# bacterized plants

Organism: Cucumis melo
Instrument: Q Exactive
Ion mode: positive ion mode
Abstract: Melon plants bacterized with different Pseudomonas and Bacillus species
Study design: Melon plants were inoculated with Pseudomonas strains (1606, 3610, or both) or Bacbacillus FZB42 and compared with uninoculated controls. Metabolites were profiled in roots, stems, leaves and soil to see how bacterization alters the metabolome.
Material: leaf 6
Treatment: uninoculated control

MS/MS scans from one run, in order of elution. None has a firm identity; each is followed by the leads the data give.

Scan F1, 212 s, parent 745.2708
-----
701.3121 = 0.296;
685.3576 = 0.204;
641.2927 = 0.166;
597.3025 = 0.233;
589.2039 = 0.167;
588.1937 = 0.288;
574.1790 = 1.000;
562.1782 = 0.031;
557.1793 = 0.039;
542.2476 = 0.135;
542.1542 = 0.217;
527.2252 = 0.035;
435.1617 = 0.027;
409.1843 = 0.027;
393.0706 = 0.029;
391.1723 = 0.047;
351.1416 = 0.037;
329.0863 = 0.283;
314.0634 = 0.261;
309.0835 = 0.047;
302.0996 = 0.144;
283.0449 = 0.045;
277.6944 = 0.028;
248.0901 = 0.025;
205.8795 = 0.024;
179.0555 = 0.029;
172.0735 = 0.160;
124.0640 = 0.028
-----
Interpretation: Best ion formula, uncertain: C36H42N4NaO12+. Another ion of the same compound would help confirm this. Estimated probability 0.75.
Peak assignments: 172.0735 C9H11NNaO+; 574.1790 C28H29N3NaO9+; 588.1937 C29H31N3NaO9+

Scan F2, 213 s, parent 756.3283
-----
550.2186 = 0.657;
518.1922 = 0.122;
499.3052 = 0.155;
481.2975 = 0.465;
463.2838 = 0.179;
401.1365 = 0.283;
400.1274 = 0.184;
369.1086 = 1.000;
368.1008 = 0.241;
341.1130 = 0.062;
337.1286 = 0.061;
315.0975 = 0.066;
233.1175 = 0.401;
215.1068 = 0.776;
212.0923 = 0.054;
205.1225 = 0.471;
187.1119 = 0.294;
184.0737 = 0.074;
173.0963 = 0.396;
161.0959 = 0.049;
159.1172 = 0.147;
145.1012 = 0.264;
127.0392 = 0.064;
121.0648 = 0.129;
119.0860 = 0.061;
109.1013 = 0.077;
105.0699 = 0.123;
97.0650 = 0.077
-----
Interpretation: Low-mass fragments fit 159.1172 C12H15+, 145.1012 C11H13+, 127.0392 C6H7O3+, 121.0648 C8H9O+, 119.0860 C9H11+, 109.1013 C8H13+, 105.0699 C8H9+, 97.0650 C6H9O+.

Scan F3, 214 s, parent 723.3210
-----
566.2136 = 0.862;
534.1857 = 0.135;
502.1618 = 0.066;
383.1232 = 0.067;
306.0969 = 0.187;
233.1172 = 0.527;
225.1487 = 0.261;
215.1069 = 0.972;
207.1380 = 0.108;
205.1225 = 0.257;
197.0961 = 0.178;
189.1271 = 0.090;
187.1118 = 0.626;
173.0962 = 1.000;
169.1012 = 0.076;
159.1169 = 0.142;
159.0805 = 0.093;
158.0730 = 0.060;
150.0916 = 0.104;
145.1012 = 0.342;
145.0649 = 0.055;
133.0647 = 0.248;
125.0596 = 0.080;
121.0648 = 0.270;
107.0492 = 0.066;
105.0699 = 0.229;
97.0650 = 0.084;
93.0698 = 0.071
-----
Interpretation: Low-mass fragments fit 169.1012 C13H13+, 159.1169 C12H15+, 150.0916 C9H12NO+, 145.1012 C11H13+, 125.0596 C7H9O2+, 121.0648 C8H9O+, 107.0492 C7H7O+, 105.0699 C8H9+, 97.0650 C6H9O+, 93.0698 C7H9+.

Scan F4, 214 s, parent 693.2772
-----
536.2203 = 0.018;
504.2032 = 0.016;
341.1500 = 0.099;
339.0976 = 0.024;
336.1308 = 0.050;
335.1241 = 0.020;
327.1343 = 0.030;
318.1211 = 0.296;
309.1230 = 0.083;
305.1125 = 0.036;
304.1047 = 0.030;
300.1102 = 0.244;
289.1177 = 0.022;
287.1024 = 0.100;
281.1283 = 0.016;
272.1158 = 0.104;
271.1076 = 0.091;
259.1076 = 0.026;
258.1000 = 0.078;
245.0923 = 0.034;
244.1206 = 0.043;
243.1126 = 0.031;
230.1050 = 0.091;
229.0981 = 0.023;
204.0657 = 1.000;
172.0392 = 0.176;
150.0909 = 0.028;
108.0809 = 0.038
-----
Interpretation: Best ion formula, uncertain: C35H41N4O11+. Another ion of the same compound would help confirm this. Estimated probability 0.56.
Peak assignments: 172.0392 C10H6NO2+; 204.0657 C11H10NO3+; 271.1076 C15H15N2O3+; 272.1158 C15H16N2O3+•; 287.1024 C15H15N2O4+; 300.1102 C16H16N2O4+•; 309.1230 C18H17N2O3+; 318.1211 C16H18N2O5+•; 341.1500 C19H21N2O4+

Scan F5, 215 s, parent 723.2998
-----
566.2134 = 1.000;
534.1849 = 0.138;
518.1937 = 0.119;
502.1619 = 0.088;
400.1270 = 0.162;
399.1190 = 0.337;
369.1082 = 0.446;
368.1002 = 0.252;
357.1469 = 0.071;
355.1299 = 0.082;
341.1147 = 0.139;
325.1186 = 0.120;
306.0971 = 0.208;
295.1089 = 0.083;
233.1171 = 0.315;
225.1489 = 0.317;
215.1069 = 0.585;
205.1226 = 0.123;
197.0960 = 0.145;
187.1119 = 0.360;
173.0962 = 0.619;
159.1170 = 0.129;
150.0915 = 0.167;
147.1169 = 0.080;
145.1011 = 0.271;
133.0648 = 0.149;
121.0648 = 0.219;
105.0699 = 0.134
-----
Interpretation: Low-mass fragments fit 159.1170 C12H15+, 150.0915 C9H12NO+, 147.1169 C11H15+, 145.1011 C11H13+, 121.0648 C8H9O+, 105.0699 C8H9+.

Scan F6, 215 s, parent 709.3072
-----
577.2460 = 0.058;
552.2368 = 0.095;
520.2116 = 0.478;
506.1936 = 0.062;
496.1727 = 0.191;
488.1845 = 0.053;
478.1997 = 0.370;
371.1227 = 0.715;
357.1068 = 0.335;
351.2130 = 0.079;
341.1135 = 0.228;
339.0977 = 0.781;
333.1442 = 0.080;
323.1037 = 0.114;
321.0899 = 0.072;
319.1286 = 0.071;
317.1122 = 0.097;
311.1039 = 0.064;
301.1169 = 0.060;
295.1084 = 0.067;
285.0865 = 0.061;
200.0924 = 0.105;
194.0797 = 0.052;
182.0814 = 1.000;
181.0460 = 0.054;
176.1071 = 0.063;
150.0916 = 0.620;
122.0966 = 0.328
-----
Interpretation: Low-mass fragments fit 150.0916 C9H12NO+, 122.0966 C8H12N+.

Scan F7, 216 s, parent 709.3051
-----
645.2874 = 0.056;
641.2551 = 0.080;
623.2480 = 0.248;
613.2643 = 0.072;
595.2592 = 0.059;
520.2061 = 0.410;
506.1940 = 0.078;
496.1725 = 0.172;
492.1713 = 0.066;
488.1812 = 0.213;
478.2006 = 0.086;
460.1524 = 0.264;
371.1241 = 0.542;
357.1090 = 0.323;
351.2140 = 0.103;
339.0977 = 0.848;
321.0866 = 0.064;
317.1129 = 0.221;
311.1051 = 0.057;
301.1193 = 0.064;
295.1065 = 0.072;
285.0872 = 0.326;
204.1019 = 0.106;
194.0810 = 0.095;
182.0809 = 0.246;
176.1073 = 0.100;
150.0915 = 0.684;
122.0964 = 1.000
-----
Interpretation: Low-mass fragments fit 150.0915 C9H12NO+, 122.0964 C8H12N+.

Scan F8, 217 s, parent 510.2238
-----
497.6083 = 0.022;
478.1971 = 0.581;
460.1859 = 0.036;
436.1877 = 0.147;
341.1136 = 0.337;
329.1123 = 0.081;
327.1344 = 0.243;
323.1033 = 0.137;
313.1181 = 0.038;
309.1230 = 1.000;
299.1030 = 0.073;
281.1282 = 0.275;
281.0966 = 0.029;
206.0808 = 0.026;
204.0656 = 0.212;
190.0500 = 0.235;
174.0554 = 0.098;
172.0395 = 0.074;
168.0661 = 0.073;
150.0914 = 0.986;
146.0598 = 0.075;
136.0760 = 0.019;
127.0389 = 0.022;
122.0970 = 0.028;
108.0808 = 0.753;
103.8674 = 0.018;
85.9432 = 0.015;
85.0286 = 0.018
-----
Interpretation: Best ion formula, uncertain: C27H32N3O7+. Estimated probability 0.85.
Peak assignments: 108.0808 C7H10N+; 146.0598 C9H8NO+; 150.0914 C9H12NO+; 168.0661 C8H10NO3+; 172.0395 C10H6NO2+; 174.0554 C10H8NO2+; 190.0500 C10H8NO3+; 204.0656 C11H10NO3+; 281.1282 C17H17N2O2+; 299.1030 C16H15N2O4+; 309.1230 C18H17N2O3+; 323.1033 C18H15N2O4+; 327.1344 C18H19N2O4+; 329.1123 C17H17N2O5+; 341.1136 C18H17N2O5+; 436.1877 C24H26N3O5+; 478.1971 C26H28N3O6+

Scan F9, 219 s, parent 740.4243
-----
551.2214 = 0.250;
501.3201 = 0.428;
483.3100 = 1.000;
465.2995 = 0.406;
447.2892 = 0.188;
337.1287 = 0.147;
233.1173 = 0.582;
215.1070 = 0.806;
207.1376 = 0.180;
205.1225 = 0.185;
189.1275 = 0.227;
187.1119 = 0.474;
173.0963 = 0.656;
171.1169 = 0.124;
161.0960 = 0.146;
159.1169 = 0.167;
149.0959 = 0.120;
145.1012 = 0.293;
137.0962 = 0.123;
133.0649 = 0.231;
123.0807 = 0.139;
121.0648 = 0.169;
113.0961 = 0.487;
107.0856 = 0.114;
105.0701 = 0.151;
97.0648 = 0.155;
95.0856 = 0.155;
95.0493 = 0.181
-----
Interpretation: Likely Arvenin II, CC(=O)OC(C)(C)CCC(=O)C(C)(O)C1C(O)CC2(C)C3CC=C4C(CC(OC5OC(CO)C(O)C(O)C5O)C(=O)C4(C)C)C3(C)C(=O)CC12C or a close isomer (C38H58O13, [M+NH4]+). Class: Steroids and steroid derivatives. Estimated probability 0.86.
Peak assignments: 95.0493 C6H7O+; 95.0856 C7H11+; 97.0648 C6H9O+; 105.0701 C8H9+; 107.0856 C8H11+; 113.0961 C7H13O+; 121.0648 C8H9O+; 123.0807 C8H11O+; 133.0649 C9H9O+; 137.0962 C9H13O+; 145.1012 C11H13+; 149.0959 C10H13O+; 159.1169 C12H15+; 161.0960 C11H13O+; 171.1169 C13H15+; 173.0963 C12H13O+; 187.1119 C13H15O+; 189.1275 C13H17O+; 205.1225 C13H17O2+; 207.1376 C13H19O2+; 215.1070 C14H15O2+; 233.1173 C14H17O3+; 337.1287 C17H21O7+; 483.3100 C30H43O5+; 501.3201 C30H45O6+

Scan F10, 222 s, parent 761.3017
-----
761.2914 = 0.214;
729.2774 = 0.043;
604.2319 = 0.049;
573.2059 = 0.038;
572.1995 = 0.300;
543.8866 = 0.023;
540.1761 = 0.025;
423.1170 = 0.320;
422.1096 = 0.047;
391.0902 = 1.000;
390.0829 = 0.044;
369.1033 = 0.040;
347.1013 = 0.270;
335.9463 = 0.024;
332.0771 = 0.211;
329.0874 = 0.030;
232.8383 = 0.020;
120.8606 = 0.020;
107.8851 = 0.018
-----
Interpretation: Best ion formula, uncertain: C36H50NaO16+. A better scan would help confirm this.

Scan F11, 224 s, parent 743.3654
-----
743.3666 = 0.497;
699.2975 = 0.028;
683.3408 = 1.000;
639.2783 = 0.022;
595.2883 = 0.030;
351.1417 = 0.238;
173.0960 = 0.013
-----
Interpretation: [M+Na]+ of C38H56O13; a weak lead is Cucurbitacin B 2-O-beta-D-glucoside, CC(=O)OC(C)(C)C=CC(=O)C(C)(O)C1C(O)CC2(C)C3CC=C4C(CC(OC5OC(CO)C(O)C(O)C5O)C(=O)C4(C)C)C3(C)C(=O)CC12C or something close to it. A better scan would help confirm this. Estimated probability 0.65.
Structure candidates for C38H56O13 [M+Na]+, most likely first: Cucurbitacin B 2-O-beta-D-glucoside, CC(=O)OC(C)(C)C=CC(=O)C(C)(O)C1C(O)CC2(C)C3CC=C4C(CC(OC5OC(CO)C(O)C(O)C5O)C(=O)C4(C)C)C3(C)C(=O)CC12C, p=0.35; CC(=O)OC(C)(C)C=CC(=O)C(C)(O)C1C(OC2OC(CO)C(O)C(O)C2O)CC2(C)C3CC=C4C(CC(O)C(=O)C4(C)C)C3(C)C(=O)CC12C, p=0.04; CC(=O)OC(C)(C)C=CC(=O)C(C)(O)C1C(O)CC2(C)C3CC=C4C(CC5OC6OC(CO)C(O)C(O)C6OC5(O)C4(C)C)C3(C)C(=O)CC12C, p=0.03; other, p=0.58
Peak assignments: 351.1417 C16H24NaO7+; 683.3408 C36H52NaO11+; 743.3666 precursor

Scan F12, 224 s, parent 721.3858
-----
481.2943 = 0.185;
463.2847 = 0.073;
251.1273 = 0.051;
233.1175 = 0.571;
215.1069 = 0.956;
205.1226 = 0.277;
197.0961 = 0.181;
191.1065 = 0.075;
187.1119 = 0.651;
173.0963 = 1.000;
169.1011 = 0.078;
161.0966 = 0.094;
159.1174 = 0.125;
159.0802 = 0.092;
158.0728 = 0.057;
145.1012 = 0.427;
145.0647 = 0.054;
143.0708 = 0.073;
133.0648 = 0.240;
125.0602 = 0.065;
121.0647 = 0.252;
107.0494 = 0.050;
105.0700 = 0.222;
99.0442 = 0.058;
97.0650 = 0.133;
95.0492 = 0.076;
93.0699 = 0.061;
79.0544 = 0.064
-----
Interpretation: Low-mass fragments fit 169.1011 C13H13+, 159.1174 C12H15+, 145.1012 C11H13+, 143.0708 C7H11O3+, 125.0602 C7H9O2+, 121.0647 C8H9O+, 107.0494 C7H7O+, 105.0700 C8H9+, 99.0442 C5H7O2+, 97.0650 C6H9O+, 95.0492 C6H7O+, 93.0699 C7H9+, 79.0544 C6H7+. Tentative formulas, best first: C42H58O8P+ (100% of fragment height).

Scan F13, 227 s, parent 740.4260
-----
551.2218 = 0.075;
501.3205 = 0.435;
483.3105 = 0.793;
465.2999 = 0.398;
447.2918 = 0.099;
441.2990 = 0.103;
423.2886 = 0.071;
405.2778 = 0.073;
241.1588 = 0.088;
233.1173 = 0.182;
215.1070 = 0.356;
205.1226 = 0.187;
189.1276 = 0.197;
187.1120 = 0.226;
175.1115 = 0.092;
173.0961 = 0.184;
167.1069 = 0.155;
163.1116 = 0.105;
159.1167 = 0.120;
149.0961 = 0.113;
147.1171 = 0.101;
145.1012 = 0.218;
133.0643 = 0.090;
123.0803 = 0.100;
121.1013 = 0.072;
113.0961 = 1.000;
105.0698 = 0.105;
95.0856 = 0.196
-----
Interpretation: C38H62NO13+; most likely C38H58O13 as [M+NH4]+. No structure assigned. Class: Steroids and steroid derivatives. A better scan would help confirm this. Estimated probability 0.85.
Structure candidates for C38H58O13 [M+NH4]+, most likely first: Arvenin II, CC(=O)OC(C)(C)CCC(=O)C(C)(O)C1C(O)CC2(C)C3CC=C4C(CC(OC5OC(CO)C(O)C(O)C5O)C(=O)C4(C)C)C3(C)C(=O)CC12C, p=0.21; other, p=0.79
Peak assignments: 95.0856 C7H11+; 105.0698 C8H9+; 113.0961 C7H13O+; 121.1013 C9H13+; 123.0803 C8H11O+; 133.0643 C9H9O+; 145.1012 C11H13+; 147.1171 C11H15+; 149.0961 C10H13O+; 159.1167 C12H15+; 163.1116 C11H15O+; 167.1069 C10H15O2+; 173.0961 C12H13O+; 175.1115 C12H15O+; 187.1120 C13H15O+; 189.1276 C13H17O+; 205.1226 C13H17O2+; 215.1070 C14H15O2+; 233.1173 C14H17O3+; 241.1588 C17H21O+; 405.2778 C28H37O2+; 423.2886 C28H39O3+; 441.2990 C28H41O4+; 483.3105 C30H43O5+; 501.3205 C30H45O6+

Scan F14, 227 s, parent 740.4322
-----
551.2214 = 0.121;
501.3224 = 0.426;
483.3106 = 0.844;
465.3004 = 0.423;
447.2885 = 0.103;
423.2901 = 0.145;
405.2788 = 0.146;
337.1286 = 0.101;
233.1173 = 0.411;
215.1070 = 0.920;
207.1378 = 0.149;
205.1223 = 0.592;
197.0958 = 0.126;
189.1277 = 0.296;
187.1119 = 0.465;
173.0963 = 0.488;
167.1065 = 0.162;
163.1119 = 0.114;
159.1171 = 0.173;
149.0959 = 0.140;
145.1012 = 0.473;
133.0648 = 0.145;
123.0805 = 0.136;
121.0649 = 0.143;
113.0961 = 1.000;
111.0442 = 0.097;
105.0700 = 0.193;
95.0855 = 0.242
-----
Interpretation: Low-mass fragments fit 163.1119 C11H15O+, 159.1171 C12H15+, 145.1012 C11H13+, 123.0805 C8H11O+, 121.0649 C8H9O+, 113.0961 C7H13O+, 111.0442 C6H7O2+, 105.0700 C8H9+, 95.0855 C7H11+. Tentative formulas, best first: C49H58NO5+ (100% of fragment height).

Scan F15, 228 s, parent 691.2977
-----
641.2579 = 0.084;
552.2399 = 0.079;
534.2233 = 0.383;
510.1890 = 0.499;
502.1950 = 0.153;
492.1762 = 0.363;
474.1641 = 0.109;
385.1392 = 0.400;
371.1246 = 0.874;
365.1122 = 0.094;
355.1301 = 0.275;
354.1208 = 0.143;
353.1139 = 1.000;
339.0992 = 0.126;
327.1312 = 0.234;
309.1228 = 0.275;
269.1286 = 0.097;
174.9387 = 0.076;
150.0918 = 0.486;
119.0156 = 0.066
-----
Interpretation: Low-mass fragments fit 150.0918 C9H12NO+. Tentative formulas, best first: C37H47N4O5S2+ (97% of fragment height).

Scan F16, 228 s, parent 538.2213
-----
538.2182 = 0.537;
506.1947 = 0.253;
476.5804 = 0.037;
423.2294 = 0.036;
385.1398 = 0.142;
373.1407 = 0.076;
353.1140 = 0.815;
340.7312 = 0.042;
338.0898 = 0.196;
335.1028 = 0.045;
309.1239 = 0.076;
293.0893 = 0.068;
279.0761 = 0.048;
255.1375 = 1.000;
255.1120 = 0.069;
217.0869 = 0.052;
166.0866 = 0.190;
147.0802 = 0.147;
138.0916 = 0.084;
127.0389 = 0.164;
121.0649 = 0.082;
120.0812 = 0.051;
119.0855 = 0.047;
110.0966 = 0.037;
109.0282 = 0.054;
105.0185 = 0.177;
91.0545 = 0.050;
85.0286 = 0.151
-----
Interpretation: C28H32N3O8+; most likely C28H31N3O8 as [M+H]+. No structure assigned. A better scan would help confirm this. Estimated probability 0.76.
Peak assignments: 85.0286 C4H5O2+; 91.0545 C7H7+; 105.0185 C3H5O4+; 109.0282 C6H5O2+; 119.0855 C9H11+; 120.0812 C8H10N+; 121.0649 C8H9O+; 127.0389 C6H7O3+; 138.0916 C8H12NO+; 147.0802 C10H11O+; 166.0866 C9H12NO2+; 217.0869 C13H13O3+; 255.1120 C15H15N2O2+; 255.1375 C17H19O2+; 279.0761 C16H11N2O3+; 309.1239 C18H17N2O3+; 335.1028 C19H15N2O4+; 338.0898 C18H14N2O5+•; 353.1140 C19H17N2O5+; 373.1407 C19H21N2O6+; 385.1398 C20H21N2O6+; 506.1947 C27H28N3O7+; 538.2182 precursor

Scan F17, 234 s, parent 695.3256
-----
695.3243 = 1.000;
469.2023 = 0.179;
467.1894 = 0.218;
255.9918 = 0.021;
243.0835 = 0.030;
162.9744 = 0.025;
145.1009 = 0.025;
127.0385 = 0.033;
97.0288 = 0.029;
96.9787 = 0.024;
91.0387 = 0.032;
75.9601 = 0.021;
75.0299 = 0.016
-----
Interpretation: Best ion formula, uncertain: C33H52NaO14+. Estimated probability 0.51.
Peak assignments: 91.0387 C3H7O3+; 97.0288 C5H5O2+; 127.0385 C6H7O3+; 145.1009 C11H13+; 243.0835 C9H16NaO6+; 695.3243 precursor

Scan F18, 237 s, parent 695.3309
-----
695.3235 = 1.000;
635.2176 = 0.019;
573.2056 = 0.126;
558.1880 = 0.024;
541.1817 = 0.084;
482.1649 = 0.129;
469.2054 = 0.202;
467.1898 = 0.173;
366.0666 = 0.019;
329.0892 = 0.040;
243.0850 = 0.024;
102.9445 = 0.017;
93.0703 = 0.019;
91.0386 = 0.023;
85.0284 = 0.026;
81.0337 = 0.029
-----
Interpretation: Low-mass fragments fit 93.0703 C7H9+, 91.0386 C3H7O3+, 85.0284 C4H5O2+, 81.0337 C5H5O+.

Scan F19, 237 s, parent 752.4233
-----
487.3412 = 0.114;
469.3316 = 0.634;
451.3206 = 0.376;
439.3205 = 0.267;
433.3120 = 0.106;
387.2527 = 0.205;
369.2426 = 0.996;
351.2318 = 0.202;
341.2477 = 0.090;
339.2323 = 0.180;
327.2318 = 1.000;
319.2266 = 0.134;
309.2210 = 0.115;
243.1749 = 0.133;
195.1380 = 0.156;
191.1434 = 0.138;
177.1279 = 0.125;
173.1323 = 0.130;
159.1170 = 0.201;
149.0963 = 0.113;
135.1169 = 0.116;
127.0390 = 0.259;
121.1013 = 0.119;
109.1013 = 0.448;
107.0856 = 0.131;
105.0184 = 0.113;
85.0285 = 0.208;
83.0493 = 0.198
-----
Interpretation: C39H62NO13+; most likely C39H58O13 as [M+NH4]+. No structure assigned. A better scan would help confirm this. Estimated probability 0.73.
Peak assignments: 83.0493 C5H7O+; 85.0285 C4H5O2+; 105.0184 C3H5O4+; 107.0856 C8H11+; 109.1013 C8H13+; 121.1013 C9H13+; 127.0390 C6H7O3+; 135.1169 C10H15+; 149.0963 C10H13O+; 159.1170 C12H15+; 173.1323 C13H17+; 177.1279 C12H17O+; 191.1434 C13H19O+; 195.1380 C12H19O2+; 243.1749 C17H23O+; 309.2210 C22H29O+; 319.2266 C20H31O3+; 327.2318 C22H31O2+; 339.2323 C23H31O2+; 341.2477 C23H33O2+; 351.2318 C24H31O2+; 369.2426 C24H33O3+; 387.2527 C24H35O4+; 433.3120 C30H41O2+; 439.3205 C29H43O3+; 451.3206 C30H43O3+; 469.3316 C30H45O4+; 487.3412 C30H47O5+
